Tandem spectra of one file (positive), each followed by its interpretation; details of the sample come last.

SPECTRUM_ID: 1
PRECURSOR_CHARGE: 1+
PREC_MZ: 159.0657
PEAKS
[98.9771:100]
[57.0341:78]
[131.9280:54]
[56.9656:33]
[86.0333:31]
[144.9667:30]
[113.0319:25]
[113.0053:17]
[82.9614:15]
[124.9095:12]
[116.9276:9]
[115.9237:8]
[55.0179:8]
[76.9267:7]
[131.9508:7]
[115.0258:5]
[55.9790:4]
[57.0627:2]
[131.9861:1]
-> Ion formula probably C7H11O4+. A better scan would help confirm this. Much of the strong signal is not assigned to this ion. RT 510 s.

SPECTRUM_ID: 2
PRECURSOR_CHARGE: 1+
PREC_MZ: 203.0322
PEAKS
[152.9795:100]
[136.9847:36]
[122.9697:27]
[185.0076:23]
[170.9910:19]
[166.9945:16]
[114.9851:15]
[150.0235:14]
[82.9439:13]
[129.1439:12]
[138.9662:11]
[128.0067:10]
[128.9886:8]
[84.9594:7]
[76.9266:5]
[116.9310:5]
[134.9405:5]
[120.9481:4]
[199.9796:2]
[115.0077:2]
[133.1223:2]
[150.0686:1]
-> Reads as inorganic or metal-containing ion. RT 524 s.

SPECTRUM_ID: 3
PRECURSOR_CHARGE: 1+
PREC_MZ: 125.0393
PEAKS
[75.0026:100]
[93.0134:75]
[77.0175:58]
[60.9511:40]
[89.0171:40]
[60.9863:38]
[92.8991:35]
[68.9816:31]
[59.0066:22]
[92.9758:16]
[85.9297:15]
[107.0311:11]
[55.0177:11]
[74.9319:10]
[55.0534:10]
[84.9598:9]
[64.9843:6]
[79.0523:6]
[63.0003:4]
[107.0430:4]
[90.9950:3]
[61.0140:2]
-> Reads as aluminium adduct ion (AlC2H10O4+). RT 507 s.

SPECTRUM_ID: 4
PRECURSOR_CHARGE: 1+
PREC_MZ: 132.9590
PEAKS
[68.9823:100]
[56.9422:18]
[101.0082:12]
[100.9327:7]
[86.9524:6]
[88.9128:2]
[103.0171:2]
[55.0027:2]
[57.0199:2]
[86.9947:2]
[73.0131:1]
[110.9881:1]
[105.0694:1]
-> Reads as inorganic or metal-containing ion. RT 531 s.

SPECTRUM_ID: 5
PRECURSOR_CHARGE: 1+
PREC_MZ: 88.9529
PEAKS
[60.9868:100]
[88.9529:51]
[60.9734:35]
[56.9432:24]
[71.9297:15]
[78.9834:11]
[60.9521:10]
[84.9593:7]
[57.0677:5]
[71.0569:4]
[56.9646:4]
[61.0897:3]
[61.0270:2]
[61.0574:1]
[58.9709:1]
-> Reads as inorganic or metal-containing ion. A better scan would help confirm this. RT 530 s.

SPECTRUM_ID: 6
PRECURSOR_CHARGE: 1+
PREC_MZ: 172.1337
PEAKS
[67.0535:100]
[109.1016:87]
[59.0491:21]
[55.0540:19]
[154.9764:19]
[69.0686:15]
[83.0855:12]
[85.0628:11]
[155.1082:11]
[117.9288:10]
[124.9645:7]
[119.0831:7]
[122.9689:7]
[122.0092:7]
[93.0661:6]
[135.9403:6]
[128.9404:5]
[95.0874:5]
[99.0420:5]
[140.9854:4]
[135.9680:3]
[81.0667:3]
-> Composition C9H18NO2+; not identified further. A better scan would help confirm this. RT 506 s.
Assigned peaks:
m/z 55.0540 C4H7+
m/z 59.0491 C3H7O+
m/z 67.0535 C5H7+
m/z 83.0855 C6H11+
m/z 109.1016 C8H13+
m/z 155.1082 C9H15O2+

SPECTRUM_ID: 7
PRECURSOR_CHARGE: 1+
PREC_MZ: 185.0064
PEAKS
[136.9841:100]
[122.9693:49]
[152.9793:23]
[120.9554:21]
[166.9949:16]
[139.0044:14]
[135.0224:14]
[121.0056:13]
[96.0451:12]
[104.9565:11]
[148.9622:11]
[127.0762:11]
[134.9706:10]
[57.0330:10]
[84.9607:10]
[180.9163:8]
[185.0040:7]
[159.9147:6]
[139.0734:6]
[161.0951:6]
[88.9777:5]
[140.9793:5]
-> Reads as inorganic or metal-containing ion. RT 517 s.

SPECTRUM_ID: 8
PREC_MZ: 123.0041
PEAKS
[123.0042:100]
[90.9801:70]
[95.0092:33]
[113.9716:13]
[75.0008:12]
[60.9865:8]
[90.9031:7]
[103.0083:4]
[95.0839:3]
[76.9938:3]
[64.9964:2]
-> Reads as inorganic or metal-containing ion. A better scan would help confirm this. RT 521 s.

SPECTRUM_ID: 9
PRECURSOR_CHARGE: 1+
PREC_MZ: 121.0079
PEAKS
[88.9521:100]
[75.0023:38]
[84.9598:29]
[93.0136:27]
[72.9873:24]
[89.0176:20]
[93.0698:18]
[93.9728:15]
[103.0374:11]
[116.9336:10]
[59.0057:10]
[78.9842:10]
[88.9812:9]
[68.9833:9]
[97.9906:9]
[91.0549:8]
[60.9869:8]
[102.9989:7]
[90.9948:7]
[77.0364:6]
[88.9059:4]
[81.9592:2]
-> Reads as inorganic or metal-containing ion. A better scan would help confirm this. RT 512 s.

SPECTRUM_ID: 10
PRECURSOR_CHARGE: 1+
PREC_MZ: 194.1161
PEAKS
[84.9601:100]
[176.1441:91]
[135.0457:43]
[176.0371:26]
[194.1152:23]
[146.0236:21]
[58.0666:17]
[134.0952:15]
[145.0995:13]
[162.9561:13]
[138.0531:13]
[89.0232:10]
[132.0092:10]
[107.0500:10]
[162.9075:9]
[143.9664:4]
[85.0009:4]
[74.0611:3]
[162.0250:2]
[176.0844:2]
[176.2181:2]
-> Composition C9H17NNaO2+; not identified further. This ion alone may not settle the call. Much of the strong signal is not assigned to this ion. RT 506 s.

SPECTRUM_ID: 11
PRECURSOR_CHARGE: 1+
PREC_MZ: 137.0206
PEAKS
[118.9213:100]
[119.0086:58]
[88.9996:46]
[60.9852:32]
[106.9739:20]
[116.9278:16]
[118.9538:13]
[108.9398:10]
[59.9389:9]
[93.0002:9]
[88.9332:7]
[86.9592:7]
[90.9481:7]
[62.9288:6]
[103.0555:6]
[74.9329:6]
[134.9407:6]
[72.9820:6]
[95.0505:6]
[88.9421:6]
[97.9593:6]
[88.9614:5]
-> Reads as inorganic or metal-containing ion. RT 533 s.

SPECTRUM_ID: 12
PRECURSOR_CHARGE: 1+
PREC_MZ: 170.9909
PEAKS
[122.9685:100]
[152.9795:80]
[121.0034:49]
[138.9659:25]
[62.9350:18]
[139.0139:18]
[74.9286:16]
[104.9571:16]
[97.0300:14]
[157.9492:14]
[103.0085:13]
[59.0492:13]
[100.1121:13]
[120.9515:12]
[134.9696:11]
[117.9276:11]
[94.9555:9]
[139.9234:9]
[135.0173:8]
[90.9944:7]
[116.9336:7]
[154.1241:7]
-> Reads as inorganic or metal-containing ion. RT 515 s.

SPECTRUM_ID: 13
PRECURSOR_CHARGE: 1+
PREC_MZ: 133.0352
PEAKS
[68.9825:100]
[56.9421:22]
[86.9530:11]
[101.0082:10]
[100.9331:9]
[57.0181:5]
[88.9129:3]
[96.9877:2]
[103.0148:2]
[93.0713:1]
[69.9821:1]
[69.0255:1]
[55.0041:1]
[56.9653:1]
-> Reads as magnesium adduct ion (MgC3H9O4+). RT 513 s.

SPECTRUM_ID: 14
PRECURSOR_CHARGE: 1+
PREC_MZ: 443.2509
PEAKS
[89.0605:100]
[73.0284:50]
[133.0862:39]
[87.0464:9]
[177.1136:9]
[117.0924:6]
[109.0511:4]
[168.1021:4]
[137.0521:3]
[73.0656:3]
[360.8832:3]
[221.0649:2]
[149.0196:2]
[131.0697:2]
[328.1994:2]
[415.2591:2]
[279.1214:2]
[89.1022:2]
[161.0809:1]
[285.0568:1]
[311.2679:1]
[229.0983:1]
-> Likely formula C19H38O11 ([M+H]+, ion C19H39O11+). RT 520 s.
Chance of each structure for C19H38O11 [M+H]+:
O=COCCOCCOCCOCCOCCOCCOCCOCCOCCO (in silico) 17%
O=C(O)CCOCCOCCOCCOCCOCCOCCOCCOCCO 5%
something else 78%
Assigned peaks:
m/z 73.0284 C3H5O2+
m/z 89.0605 C4H9O2+
m/z 117.0924 C6H13O2+
m/z 133.0862 C6H13O3+
m/z 177.1136 C8H17O4+

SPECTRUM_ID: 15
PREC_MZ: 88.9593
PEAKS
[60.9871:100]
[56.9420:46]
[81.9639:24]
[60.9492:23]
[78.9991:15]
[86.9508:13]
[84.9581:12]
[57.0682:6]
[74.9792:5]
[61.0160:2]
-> Reads as inorganic or metal-containing ion. RT 532 s.

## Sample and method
Organism or sample type: Mus musculus
Acquired on: 6545 Q-TOF LC/MS
Health: ARDS
Treatment: ARDS, LPS
Extract: chloroform-methanol-water (1:3:1)
Latitude and longitude as deposited: 40.00 N, 83.02 W
Material: bronchoalveolar lavage fluid
Dataset: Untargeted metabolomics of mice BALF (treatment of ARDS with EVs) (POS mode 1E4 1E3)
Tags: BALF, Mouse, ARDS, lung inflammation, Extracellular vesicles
